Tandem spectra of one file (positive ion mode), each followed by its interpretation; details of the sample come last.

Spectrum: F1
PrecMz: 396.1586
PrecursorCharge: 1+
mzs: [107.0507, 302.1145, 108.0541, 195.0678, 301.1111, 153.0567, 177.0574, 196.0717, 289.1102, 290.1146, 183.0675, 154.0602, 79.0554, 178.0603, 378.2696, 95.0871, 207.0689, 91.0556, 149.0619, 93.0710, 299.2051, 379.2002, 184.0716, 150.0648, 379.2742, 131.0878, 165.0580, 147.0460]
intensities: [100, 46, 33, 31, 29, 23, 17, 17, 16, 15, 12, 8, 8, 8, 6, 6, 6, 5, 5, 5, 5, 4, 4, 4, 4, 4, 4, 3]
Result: Small ions: 79.0554 C6H7+. Tentative formulas, best first: C18H26N3O5S+ (score 0.15, explains 91%). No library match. Elutes at 395 s.

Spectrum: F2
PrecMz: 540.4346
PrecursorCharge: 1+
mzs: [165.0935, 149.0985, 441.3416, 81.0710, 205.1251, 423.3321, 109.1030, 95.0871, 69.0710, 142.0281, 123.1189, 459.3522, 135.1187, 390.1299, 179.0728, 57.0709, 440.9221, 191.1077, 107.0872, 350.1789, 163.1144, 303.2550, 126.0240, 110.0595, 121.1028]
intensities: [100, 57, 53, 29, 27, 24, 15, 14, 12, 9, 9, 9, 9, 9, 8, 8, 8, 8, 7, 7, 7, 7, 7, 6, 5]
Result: Small ions: 81.0710 C6H9+, 69.0710 C5H9+, 57.0709 C4H9+. No confident formula. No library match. Elutes at 415 s.

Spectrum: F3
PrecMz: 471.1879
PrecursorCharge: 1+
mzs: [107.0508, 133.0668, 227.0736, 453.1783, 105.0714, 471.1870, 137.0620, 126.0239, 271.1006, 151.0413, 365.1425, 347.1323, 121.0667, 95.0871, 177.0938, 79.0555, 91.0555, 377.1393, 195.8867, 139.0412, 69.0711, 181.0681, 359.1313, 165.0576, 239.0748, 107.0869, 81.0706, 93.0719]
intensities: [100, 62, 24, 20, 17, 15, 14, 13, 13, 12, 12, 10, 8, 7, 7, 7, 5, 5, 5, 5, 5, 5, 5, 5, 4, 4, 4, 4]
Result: Precursor loses H2O to 453.1783. Small ions: 79.0555 C6H7+. No confident formula. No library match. Elutes at 395 s.

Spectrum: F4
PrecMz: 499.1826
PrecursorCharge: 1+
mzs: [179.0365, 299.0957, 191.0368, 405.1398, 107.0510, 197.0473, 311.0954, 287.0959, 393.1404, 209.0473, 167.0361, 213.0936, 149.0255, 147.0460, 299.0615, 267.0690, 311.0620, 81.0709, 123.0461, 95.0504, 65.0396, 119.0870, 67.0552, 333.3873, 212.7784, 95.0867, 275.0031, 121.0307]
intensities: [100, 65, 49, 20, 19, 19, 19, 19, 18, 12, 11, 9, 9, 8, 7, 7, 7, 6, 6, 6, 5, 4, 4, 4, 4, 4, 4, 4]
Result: Small ions: 95.0504 C6H7O+, 81.0709 C6H9+. No confident formula. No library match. Elutes at 401 s.

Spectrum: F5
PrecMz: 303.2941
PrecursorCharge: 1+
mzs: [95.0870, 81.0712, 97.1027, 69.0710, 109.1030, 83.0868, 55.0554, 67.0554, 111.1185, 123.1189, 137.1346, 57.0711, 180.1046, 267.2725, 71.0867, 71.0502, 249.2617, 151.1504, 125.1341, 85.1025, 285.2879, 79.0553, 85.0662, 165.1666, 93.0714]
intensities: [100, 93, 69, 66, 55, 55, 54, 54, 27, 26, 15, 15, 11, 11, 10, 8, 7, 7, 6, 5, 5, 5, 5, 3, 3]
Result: Precursor loses 2 H2O to 267.2725. Small ions: 71.0867 C5H11+, 71.0502 C4H7O+, 69.0710 C5H9+, 67.0554 C5H7+, 57.0711 C4H9+, 55.0554 C4H7+. No confident formula. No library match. Elutes at 408 s.

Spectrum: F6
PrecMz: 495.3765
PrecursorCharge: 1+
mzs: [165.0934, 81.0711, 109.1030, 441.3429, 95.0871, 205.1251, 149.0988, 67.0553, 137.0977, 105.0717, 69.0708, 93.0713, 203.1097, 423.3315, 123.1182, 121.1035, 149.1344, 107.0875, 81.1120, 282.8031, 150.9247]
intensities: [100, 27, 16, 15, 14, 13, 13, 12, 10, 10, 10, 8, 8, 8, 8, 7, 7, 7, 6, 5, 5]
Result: Precursor loses 3 H2O to 441.3429. Small ions: 69.0708 C5H9+, 67.0553 C5H7+. No confident formula. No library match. Elutes at 417 s.

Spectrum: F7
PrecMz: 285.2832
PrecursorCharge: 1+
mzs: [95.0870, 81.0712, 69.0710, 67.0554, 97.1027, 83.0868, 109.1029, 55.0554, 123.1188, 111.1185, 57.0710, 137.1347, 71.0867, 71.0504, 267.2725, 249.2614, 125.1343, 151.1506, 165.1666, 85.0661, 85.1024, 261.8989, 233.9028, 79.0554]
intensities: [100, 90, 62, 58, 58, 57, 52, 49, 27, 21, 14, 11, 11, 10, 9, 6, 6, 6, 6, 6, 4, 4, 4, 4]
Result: Small ions: 71.0867 C5H11+, 71.0504 C4H7O+, 69.0710 C5H9+, 67.0554 C5H7+, 57.0710 C4H9+, 55.0554 C4H7+. No confident formula. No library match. Elutes at 408 s.

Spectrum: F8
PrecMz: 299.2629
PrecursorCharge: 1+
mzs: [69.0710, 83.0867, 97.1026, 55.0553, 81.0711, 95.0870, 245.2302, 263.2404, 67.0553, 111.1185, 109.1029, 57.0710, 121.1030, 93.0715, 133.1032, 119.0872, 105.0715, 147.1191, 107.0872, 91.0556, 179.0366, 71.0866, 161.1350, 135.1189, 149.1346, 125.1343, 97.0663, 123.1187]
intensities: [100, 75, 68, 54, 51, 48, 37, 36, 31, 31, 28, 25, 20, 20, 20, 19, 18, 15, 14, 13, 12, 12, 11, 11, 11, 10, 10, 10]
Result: Precursor loses 2 H2O to 263.2404, 3 H2O to 245.2302. Small ions: 83.0867 C6H11+, 81.0711 C6H9+, 71.0866 C5H11+, 69.0710 C5H9+, 67.0553 C5H7+, 57.0710 C4H9+, 55.0553 C4H7+. No confident formula. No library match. Elutes at 397 s.

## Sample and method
Source: Mus musculus
Instrument: Q Exactive
Study: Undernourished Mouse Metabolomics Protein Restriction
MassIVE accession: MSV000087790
